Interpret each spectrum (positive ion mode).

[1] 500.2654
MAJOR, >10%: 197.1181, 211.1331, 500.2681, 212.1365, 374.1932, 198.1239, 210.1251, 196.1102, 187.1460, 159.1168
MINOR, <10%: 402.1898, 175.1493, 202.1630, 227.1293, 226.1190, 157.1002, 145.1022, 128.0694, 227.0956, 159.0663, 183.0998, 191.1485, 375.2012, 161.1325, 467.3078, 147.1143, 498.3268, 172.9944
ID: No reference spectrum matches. Formula: undetermined. Low-mass fragments fit 159.1168 C12H15+, 159.0663 C8H7N4+, 157.1002 C12H13+. Observed at 5.5 min.

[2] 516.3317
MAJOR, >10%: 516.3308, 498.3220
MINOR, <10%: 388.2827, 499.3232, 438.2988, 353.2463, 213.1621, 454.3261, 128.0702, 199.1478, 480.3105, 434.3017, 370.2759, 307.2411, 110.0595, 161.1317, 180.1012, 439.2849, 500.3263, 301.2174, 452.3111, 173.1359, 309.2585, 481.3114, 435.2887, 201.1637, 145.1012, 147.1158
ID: Tentative composition C30H46NO6+. Confidence 0.69. Observed at 5.6 min.
Peak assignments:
110.0595 C6H8NO+
128.0702 C6H10NO2+
145.1012 C11H13+
147.1158 C11H15+
161.1317 C12H17+
180.1012 C10H14NO2+
199.1478 C15H19+
201.1637 C15H21+
307.2411 C23H31+
309.2585 C23H33+
353.2463 C24H33O2+
388.2827 C24H38NO3+
435.2887 C29H39O3+ (loss of CH7NO3)
438.2988 C28H40NO3+ (loss of C2H6O3)
439.2849 C28H39O4+ (loss of C2H7NO2)
480.3105 C30H42NO4+ (loss of 2 H2O)
498.3220 C30H44NO5+ (loss of H2O)
516.3308 C30H46NO6+ (precursor)

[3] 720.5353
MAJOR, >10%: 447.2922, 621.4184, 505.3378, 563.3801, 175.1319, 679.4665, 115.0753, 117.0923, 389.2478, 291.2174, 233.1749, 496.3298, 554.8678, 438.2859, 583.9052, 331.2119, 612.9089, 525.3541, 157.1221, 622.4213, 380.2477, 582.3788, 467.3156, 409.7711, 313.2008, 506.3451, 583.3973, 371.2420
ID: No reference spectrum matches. Formula: undetermined. Low-mass fragments fit 157.1221 C9H17O2+, 115.0753 C6H11O2+. Observed at 10.8 min.

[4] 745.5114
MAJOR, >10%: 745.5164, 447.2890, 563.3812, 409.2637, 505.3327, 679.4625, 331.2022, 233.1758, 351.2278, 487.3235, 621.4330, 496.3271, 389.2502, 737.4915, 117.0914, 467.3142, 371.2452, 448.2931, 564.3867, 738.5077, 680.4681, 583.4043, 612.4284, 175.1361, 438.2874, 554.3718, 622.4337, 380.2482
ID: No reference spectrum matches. Formula: undetermined. Low-mass fragments fit 117.0914 C6H13O2+. Observed at 11.1 min.

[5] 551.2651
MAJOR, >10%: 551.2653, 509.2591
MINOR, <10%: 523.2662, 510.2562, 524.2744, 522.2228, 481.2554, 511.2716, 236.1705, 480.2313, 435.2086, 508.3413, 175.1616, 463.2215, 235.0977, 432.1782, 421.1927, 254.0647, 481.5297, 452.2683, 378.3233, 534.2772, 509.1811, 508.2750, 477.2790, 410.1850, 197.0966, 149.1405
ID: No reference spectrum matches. Formula: undetermined. Observed at 7.6 min.

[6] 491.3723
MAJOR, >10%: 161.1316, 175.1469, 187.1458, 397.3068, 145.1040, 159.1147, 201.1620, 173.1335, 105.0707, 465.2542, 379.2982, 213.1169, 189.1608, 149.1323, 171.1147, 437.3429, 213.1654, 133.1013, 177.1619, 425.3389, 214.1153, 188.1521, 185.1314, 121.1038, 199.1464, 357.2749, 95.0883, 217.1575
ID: Ion formula C30H51O5+; adduct and structure open. Observed at 5.5 min.

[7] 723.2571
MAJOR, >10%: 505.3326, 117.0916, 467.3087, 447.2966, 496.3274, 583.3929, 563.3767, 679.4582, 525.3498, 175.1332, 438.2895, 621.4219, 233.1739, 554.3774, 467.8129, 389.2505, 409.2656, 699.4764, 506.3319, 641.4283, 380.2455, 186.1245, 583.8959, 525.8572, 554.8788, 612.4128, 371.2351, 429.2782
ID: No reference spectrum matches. Formula: undetermined. Low-mass fragments fit 117.0916 C6H13O2+. Observed at 11.3 min.

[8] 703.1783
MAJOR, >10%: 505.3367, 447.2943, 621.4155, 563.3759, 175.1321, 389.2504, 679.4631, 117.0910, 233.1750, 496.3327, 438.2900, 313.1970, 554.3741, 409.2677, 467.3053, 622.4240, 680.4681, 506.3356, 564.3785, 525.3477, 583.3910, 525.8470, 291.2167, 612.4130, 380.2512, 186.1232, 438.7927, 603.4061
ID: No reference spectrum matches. Formula: undetermined. Low-mass fragments fit 117.0910 C6H13O2+. Observed at 10.6 min.

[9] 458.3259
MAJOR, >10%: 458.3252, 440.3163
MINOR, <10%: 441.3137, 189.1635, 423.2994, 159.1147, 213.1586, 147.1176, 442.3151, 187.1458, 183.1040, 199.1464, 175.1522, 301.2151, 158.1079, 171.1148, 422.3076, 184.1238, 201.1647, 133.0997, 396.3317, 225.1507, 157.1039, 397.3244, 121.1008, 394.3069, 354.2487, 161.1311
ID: Ion formula C28H44NO4+; adduct and structure open. This scan alone may not settle the call. Confidence 0.94. Observed at 6.0 min.
Peak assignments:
189.1635 C14H21+
301.2151 C20H29O2+
440.3163 C28H42NO3+ (loss of H2O)
458.3252 C28H44NO4+ (precursor)

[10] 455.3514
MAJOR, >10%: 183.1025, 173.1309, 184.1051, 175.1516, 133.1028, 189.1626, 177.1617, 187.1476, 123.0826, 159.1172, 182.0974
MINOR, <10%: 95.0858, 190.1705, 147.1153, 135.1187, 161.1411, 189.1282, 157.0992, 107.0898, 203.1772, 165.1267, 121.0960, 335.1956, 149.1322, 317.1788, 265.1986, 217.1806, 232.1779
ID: Ion formula C30H47O3+; adduct and structure open. Observed at 5.5 min.

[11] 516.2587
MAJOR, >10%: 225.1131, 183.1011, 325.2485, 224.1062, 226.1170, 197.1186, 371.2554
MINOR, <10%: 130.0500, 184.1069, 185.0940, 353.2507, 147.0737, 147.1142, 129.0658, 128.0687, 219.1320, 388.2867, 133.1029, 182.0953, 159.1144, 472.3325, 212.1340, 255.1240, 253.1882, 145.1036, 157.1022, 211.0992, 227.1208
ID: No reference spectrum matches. Formula: undetermined. Low-mass fragments fit 130.0500 C5H8NO3+, 129.0658 C5H9N2O2+. Observed at 4.8 min.

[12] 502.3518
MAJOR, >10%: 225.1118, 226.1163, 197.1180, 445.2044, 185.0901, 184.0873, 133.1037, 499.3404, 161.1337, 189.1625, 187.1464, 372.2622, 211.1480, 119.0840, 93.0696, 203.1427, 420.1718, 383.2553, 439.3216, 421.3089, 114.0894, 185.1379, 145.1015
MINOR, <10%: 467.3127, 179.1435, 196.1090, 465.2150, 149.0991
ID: Tentative composition C30H48NO5+. Observed at 6.0 min.

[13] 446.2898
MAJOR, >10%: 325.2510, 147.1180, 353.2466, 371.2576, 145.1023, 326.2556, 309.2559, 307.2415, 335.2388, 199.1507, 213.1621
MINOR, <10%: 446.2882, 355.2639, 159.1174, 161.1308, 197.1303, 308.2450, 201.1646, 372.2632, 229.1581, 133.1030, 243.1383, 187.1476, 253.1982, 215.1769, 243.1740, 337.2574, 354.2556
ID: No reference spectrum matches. Formula: undetermined. Losses from the precursor: C2H5NO2 to 371.2576. Low-mass fragments fit 159.1174 C12H15+. Observed at 5.1 min.

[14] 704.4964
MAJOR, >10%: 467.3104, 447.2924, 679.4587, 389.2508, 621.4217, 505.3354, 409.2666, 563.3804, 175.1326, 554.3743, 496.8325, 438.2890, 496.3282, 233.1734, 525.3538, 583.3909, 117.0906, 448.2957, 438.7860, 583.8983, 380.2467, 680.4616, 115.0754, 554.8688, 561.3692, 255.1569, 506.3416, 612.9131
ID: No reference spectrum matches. Formula: undetermined. Low-mass fragments fit 115.0754 C6H11O2+. Observed at 10.5 min.

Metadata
Source: Mus musculus
Acquired on: impact
Material: caecum tissue
Extract: methanol-water (1:1)
Health: healthy
Method: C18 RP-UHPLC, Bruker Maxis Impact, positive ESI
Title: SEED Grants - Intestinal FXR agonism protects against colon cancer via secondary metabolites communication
Keywords: SEED Grants, Mouse, GNPS, Metabolomics
